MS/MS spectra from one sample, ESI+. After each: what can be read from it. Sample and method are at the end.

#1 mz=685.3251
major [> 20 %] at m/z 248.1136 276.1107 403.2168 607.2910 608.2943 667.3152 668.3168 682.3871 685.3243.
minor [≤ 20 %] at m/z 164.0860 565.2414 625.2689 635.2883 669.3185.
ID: Main product ions: 667.3152 C38H43N4O7+, 635.2883 C37H39N4O6+, 607.2910 C36H39N4O5+, 403.2168 C29H27N2+, 248.1136 C10H18NO6+. Ion formula probably C38H45N4O8+. Estimated probability 0.59. Retention time: 2.9 min.

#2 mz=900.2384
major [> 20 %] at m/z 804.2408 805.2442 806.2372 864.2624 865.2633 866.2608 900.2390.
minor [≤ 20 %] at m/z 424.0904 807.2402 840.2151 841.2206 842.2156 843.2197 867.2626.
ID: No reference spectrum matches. No confident formula. Losses from the precursor: HCl to 864.2624, C2H4O2 to 840.2151. Retention time: 2.9 min.

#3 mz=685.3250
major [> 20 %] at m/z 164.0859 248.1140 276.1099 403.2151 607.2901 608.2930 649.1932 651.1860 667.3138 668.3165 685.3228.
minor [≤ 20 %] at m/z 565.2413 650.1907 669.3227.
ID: Peaks explained: 667.3138 C38H43N4O7+, 607.2901 C36H39N4O5+. Ion formula probably C38H45N4O8+. Estimated probability 0.59. Retention time: 2.9 min.

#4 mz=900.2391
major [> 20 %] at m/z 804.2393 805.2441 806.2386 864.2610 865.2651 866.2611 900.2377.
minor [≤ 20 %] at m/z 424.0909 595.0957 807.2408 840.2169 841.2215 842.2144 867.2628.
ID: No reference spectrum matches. No confident formula. Losses from the precursor: HCl to 864.2610, C2H4O2 to 840.2169. Retention time: 2.9 min.

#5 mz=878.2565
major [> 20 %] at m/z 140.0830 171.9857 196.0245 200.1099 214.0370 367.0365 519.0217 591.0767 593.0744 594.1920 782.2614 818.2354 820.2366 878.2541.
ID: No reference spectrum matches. No confident formula. Losses from the precursor: C2H4O2 to 818.2354. Retention time: 3.0 min.

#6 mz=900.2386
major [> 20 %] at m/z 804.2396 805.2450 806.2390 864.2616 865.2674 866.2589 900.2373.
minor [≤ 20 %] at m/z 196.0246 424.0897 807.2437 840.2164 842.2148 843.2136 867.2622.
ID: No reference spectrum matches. No confident formula. Losses from the precursor: HCl to 864.2616, C2H4O2 to 840.2164. Retention time: 3.0 min.

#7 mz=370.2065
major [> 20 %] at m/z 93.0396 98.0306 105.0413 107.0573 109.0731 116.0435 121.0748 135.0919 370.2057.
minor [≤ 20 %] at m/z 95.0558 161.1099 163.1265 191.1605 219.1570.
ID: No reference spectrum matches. No confident formula. Fragments with one fitting formula: 135.0919 C8H11N2+. Retention time: 3.2 min.

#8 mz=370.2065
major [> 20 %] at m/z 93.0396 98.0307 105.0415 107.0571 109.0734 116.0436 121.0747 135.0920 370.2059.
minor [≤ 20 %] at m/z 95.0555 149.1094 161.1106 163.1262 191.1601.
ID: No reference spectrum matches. No confident formula. Fragments with one fitting formula: 135.0920 C8H11N2+. Retention time: 3.2 min.

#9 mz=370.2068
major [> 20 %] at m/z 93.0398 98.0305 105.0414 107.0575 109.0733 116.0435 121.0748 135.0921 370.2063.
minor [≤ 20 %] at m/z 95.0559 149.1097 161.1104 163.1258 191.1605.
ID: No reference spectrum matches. No confident formula. Fragments with one fitting formula: 135.0921 C8H11N2+. Retention time: 3.2 min.

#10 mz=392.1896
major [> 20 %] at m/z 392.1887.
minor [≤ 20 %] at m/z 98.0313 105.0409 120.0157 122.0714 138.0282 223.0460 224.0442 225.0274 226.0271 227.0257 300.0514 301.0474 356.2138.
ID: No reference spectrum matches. No confident formula. Fragments with one fitting formula: 122.0714 C6H8N3+. Retention time: 3.2 min.

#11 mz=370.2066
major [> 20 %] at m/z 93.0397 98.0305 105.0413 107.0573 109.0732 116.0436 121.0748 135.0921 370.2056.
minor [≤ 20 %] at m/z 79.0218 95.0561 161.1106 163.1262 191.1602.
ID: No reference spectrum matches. No confident formula. Fragments with one fitting formula: 135.0921 C8H11N2+. Retention time: 3.2 min.

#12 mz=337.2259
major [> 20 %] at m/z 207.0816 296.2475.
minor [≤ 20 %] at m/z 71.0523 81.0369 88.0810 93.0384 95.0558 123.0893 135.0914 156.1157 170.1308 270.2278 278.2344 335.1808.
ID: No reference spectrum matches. No confident formula. Fragments with one fitting formula: 135.0914 C8H11N2+. Retention time: 3.3 min.

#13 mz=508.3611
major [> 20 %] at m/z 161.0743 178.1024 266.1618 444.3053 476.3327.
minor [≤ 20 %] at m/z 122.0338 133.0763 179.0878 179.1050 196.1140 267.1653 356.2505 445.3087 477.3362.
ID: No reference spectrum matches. No confident formula. Losses from the precursor: CH4O to 476.3327. Fragments with one fitting formula: 133.0763 C8H9N2+. Retention time: 3.5 min.

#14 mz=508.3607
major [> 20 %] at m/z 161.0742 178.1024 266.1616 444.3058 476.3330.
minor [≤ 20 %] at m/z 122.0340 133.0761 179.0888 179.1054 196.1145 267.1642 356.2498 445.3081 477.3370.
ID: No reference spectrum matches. No confident formula. Losses from the precursor: CH4O to 476.3330. Fragments with one fitting formula: 133.0761 C8H9N2+. Retention time: 3.6 min.

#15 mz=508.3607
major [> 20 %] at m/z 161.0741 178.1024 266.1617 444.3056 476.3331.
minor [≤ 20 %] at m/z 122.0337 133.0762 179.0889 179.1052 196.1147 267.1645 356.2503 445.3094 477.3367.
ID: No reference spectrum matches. No confident formula. Losses from the precursor: CH4O to 476.3331. Fragments with one fitting formula: 133.0762 C8H9N2+. Retention time: 3.6 min.

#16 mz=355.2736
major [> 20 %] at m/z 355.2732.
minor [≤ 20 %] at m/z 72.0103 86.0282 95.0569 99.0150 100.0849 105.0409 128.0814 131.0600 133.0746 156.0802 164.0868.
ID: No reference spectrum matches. No confident formula. Fragments with one fitting formula: 156.0802 C11H10N+, 131.0600 C8H7N2+, 128.0814 C5H10N3O+. Retention time: 3.6 min.

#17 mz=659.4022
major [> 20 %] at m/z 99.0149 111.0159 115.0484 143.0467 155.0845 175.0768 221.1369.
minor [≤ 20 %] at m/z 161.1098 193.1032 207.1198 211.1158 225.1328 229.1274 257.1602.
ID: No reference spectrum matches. No confident formula. Retention time: 3.7 min.

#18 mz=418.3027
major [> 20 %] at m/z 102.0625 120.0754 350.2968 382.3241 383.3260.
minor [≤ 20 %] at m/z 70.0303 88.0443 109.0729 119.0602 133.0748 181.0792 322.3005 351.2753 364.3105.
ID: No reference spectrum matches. No confident formula. Losses from the precursor: HCl to 382.3241. Fragments with one fitting formula: 119.0602 C7H7N2+. Retention time: 3.8 min.

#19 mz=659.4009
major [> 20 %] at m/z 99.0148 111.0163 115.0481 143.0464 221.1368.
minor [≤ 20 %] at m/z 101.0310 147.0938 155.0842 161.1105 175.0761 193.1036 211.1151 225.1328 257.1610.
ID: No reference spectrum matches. No confident formula. Retention time: 3.8 min.

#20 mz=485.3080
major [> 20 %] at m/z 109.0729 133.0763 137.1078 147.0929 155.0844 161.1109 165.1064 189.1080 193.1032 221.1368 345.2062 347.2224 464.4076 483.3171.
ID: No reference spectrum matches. No confident formula. Fragments with one fitting formula: 137.1078 C8H13N2+, 133.0763 C8H9N2+. Retention time: 3.8 min.

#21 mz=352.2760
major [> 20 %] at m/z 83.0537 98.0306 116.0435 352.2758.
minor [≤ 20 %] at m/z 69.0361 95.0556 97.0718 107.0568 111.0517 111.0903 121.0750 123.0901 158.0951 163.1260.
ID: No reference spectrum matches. No confident formula. Retention time: 3.8 min.

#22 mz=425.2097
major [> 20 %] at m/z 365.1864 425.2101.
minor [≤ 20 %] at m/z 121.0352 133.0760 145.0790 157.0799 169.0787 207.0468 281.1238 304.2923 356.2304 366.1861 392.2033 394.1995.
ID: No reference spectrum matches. No confident formula. Fragments with one fitting formula: 133.0760 C8H9N2+. Retention time: 3.9 min.

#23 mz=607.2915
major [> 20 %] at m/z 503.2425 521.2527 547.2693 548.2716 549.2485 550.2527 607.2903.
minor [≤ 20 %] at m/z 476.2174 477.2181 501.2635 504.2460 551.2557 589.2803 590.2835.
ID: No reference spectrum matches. No confident formula. Losses from the precursor: H2O to 589.2803, C2H4O2 to 547.2693. Retention time: 3.9 min.

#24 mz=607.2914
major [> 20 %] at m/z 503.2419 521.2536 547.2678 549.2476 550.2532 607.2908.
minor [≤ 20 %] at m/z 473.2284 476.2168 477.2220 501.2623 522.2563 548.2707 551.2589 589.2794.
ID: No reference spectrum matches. No confident formula. Losses from the precursor: H2O to 589.2794, C2H4O2 to 547.2678. Retention time: 4.0 min.

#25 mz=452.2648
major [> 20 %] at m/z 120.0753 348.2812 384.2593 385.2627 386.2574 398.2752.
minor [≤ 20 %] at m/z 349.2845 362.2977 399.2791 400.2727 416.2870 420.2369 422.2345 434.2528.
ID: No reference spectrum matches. No confident formula. Losses from the precursor: CH4O to 420.2369, HCl to 416.2870. Retention time: 4.0 min.

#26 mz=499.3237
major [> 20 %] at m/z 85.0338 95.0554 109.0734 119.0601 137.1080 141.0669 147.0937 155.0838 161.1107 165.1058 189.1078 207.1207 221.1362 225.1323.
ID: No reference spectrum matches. No confident formula. Fragments with one fitting formula: 119.0601 C7H7N2+. Retention time: 4.2 min.

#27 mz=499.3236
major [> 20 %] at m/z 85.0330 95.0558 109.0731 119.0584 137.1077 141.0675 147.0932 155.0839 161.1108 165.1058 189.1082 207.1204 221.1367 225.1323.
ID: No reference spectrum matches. No confident formula. Fragments with one fitting formula: 137.1077 C8H13N2+. Retention time: 4.2 min.

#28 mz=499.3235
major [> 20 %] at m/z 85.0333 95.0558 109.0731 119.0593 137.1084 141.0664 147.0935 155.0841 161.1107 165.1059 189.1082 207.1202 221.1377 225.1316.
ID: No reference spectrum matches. No confident formula. Fragments with one fitting formula: 141.0664 C6H9N2O2+. Retention time: 4.2 min.

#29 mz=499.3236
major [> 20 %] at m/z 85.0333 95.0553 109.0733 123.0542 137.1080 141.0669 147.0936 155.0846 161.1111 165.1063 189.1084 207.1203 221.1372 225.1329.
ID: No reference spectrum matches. No confident formula. Retention time: 4.2 min.

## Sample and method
Organism or sample type: Moorena bouillonii
Mass spectrometer: impact HD
Study design: Crude extracts of field-collected -cultured Moorena bouillonii and related Lyngbya cyanobacteria from many tropical sites were profiled by LC-MS/MS for molecular networking. Samples include QC and analysis blanks; sites include shrimp-associated and non-associated collections.
Run details: setting: Saipan; shrimp association: shrimp; material: cyanobacterial biomass; extract: dichloromethane-methanol (2:1); latitude and longitude as deposited: 15.16 N, 145.76 E
Project: Moorena bouillonii extracts
